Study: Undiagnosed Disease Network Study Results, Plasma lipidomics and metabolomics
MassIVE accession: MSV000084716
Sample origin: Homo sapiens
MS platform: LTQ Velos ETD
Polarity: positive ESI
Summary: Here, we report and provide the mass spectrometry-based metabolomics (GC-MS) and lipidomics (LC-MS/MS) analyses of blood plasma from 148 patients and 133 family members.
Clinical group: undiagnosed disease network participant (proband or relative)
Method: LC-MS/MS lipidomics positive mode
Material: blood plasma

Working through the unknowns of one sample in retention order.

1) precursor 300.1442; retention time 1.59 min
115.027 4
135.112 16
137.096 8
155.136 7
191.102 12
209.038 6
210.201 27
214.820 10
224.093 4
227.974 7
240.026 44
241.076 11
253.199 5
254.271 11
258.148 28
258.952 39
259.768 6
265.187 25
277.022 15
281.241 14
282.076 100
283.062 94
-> Low-mass fragments fit 137.096 C9H13O+, 135.112 C5H15N2O2+. Formula: undetermined. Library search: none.

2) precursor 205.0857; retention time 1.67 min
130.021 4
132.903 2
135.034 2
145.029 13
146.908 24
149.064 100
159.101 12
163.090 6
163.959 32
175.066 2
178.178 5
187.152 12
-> Reads as inorganic or metal-containing ion. This scan alone may not settle the call.

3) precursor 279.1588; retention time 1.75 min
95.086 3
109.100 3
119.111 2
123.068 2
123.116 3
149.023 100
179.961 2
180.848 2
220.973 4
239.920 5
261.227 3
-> Ion C16H23O4+, likely [M+H]+ of C16H22O4; structure open. Class: Benzene and substituted derivatives.
Peaks:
- 149.023: C8H5O3+
Chance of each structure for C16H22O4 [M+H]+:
- Dibutyl phthalate, CCCCOC(=O)c1ccccc1C(=O)OCCCC: 0.30
- Diisobutyl phthalate, CC(C)COC(=O)c1ccccc1C(=O)OCC(C)C: 0.08
- MEHP, CCCCC(CC)COC(=O)c1ccccc1C(=O)O: 0.05
- Octyl hydrogen phthalate, CCCCCCCCOC(=O)c1ccccc1C(=O)O: 0.05
- other: 0.52

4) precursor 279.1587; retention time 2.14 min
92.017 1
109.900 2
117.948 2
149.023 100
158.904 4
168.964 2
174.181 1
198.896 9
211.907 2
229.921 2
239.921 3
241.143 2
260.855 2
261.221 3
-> Ion C16H23O4+, likely [M+H]+ of C16H22O4; structure open. Class: Benzene and substituted derivatives. This scan alone may not settle the call.
Peaks:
- 149.023: C8H5O3+
Chance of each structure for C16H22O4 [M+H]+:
- Dibutyl phthalate, CCCCOC(=O)c1ccccc1C(=O)OCCCC: 0.30
- Diisobutyl phthalate, CC(C)COC(=O)c1ccccc1C(=O)OCC(C)C: 0.06
- Octyl hydrogen phthalate, CCCCCCCCOC(=O)c1ccccc1C(=O)O: 0.04
- other: 0.60

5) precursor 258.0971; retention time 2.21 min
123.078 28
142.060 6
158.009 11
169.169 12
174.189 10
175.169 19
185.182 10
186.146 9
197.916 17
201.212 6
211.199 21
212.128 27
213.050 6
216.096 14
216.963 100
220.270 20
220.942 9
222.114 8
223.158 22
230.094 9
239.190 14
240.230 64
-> Low-mass fragments fit 142.060 C5H8N3O2+. Formula: undetermined. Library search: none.

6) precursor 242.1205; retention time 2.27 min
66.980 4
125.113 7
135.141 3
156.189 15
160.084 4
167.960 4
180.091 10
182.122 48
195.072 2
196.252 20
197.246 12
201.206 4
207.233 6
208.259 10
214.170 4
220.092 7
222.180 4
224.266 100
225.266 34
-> Best ion formula, uncertain: C12H20NO2S+. This scan alone may not settle the call. Much of the strong signal is not assigned to this ion.

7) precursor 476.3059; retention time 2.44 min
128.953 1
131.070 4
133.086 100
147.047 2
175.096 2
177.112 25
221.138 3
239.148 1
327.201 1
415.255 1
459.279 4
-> Likely decaethylene glycol, OCCOCCOCCOCCOCCOCCOCCOCCOCCOCCO (C20H42O11, [M+NH4]+). Class: Organooxygen compounds.
Peaks:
- 459.279: C20H43O11+ (loss of NH3)
- 177.112: C8H17O4+
- 133.086: C6H13O3+
- 131.070: C6H11O3+
Chance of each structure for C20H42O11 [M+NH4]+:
- decaethylene glycol, OCCOCCOCCOCCOCCOCCOCCOCCOCCOCCO: 0.86
- other: 0.14

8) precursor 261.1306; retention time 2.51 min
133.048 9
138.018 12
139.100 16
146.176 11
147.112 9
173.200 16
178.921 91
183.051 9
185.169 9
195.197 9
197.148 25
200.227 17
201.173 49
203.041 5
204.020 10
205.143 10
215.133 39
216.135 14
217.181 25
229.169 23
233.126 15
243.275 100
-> Best ion formula, uncertain: C10H22NaO6+. This ion alone may not settle the call. Much of the strong signal is not assigned to this ion.

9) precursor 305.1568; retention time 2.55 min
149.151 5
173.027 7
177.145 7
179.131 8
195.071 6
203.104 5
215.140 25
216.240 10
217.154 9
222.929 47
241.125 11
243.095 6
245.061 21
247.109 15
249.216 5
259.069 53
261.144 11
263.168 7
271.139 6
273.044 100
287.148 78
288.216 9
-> Best ion formula, uncertain: C12H26NaO7+. This ion alone may not settle the call. Much of the strong signal is not assigned to this ion.

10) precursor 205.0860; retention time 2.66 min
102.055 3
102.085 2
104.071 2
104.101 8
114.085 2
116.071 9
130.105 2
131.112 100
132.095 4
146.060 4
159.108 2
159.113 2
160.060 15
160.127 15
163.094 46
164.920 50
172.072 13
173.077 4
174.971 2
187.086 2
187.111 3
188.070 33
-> Reads as inorganic or metal-containing ion. This scan alone may not settle the call.

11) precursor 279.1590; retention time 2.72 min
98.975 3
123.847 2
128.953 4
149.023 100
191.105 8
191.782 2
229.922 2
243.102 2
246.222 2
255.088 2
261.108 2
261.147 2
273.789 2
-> Best ion formula, uncertain: C16H23O4+. Class: Benzene and substituted derivatives.
Peaks:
- 149.023: C8H5O3+
Chance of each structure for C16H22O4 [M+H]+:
- Octyl hydrogen phthalate, CCCCCCCCOC(=O)c1ccccc1C(=O)O: 0.07
- Diisobutyl phthalate, CC(C)COC(=O)c1ccccc1C(=O)OCC(C)C: 0.04
- Dibutyl phthalate, CCCCOC(=O)c1ccccc1C(=O)OCCCC: 0.04
- other: 0.85

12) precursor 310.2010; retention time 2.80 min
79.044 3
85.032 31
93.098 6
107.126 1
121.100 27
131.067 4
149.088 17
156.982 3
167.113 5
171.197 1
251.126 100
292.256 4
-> Best ion formula, uncertain: C17H28NO4+. This scan alone may not settle the call.

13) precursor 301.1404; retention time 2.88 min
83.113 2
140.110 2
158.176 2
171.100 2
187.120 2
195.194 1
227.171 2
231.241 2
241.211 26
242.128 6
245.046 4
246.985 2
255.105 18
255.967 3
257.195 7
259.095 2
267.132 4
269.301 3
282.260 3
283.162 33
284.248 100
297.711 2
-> The ion is C16H22NaO4+. This ion alone may not settle the call.

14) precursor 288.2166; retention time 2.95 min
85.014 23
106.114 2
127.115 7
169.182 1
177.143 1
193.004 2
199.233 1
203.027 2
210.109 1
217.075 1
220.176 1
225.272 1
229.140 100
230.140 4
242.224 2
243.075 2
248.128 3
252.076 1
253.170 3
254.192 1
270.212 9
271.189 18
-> Best ion formula, uncertain: C15H30NO4+. Much of the strong signal is not assigned to this ion.

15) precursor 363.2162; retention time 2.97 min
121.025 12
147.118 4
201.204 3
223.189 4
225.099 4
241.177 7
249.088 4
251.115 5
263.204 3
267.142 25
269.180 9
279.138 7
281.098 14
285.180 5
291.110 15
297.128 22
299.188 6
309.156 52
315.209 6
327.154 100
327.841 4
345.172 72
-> Best ion formula, uncertain: C21H31O5+. This scan alone may not settle the call. Much of the strong signal is not assigned to this ion.

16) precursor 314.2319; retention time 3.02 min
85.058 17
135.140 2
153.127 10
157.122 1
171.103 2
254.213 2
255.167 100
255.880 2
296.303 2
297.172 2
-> Best ion formula, uncertain: C17H32NO4+. This scan alone may not settle the call. Much of the strong signal is not assigned to this ion.

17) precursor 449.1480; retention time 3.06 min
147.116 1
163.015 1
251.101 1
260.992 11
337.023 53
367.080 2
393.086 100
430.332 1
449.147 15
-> Mass differences fit C4H8 to 393.086. Ranked ion formulas (unconfirmed): C24H27NaO5P+ 0.16. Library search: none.

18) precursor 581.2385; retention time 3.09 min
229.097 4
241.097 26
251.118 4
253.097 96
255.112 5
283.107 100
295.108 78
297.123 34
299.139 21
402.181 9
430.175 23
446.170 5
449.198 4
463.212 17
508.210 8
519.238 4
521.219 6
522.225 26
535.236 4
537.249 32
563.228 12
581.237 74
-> Ion C33H33N4O6+, likely [M+H]+ of C33H32N4O6; structure open. Class: Tetrapyrroles and derivatives.
Peaks:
- 581.237: precursor
- 563.228: C33H31N4O5+ (loss of H2O)
- 537.249: C32H33N4O4+ (loss of CO2)
- 446.170: C25H24N3O5+
- 430.175: C25H24N3O4+
- 402.181: C24H24N3O3+
- 299.139: C17H19N2O3+
- 297.123: C17H17N2O3+
- 295.108: C17H15N2O3+
- 283.107: C16H15N2O3+
- 255.112: C15H15N2O2+
- 253.097: C15H13N2O2+
- 251.118: C16H15N2O+
- 241.097: C14H13N2O2+
- 229.097: C13H13N2O2+
Chance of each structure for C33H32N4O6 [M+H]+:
- C#CC1=C(C)C(=O)NC1=Cc1[nH]c(C=C2N=C(C=C3NC(=O)C(C=C)=C3C)C(C)=C2CCC(=O)O)c(CCC(=O)O)c1C (in silico): 0.07
- C=CC1=C(C)C(=Cc2[nH]c(C=C3NC(=O)C(C=CC(=O)O)=C3C)c(C)c2C=C)N=C1C=C1NC(=O)C(CCC(=O)O)=C1C (in silico): 0.03
- other: 0.90

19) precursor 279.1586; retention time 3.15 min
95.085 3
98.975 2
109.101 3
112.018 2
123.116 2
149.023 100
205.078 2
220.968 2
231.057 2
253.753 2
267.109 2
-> Tentatively Dibutyl phthalate, CCCCOC(=O)c1ccccc1C(=O)OCCCC or a related isomer (C16H22O4, [M+H]+). Class: Benzene and substituted derivatives.
Peaks:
- 149.023: C8H5O3+
Chance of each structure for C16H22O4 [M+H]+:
- Dibutyl phthalate, CCCCOC(=O)c1ccccc1C(=O)OCCCC: 0.52
- Diisobutyl phthalate, CC(C)COC(=O)c1ccccc1C(=O)OCC(C)C: 0.07
- MEHP, CCCCC(CC)COC(=O)c1ccccc1C(=O)O: 0.05
- other: 0.36

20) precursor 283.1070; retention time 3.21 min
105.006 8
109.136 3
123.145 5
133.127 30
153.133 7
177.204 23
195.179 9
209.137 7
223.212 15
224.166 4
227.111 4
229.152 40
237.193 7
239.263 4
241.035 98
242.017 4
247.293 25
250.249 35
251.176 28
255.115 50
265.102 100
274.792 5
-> Best ion formula, uncertain: C16H15N2O3+. This scan alone may not settle the call. Much of the strong signal is not assigned to this ion.

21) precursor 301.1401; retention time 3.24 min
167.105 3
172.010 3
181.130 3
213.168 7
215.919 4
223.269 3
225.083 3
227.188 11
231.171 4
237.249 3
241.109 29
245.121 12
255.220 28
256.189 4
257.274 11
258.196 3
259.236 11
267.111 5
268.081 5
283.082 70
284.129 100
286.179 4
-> The ion is C16H22NaO4+. This ion alone may not settle the call.

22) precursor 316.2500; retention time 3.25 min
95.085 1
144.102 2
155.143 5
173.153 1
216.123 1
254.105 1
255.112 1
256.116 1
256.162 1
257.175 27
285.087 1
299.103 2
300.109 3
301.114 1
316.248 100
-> Low-mass fragments fit 155.143 C10H19O+, 144.102 C7H14NO2+. Formula: undetermined. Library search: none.
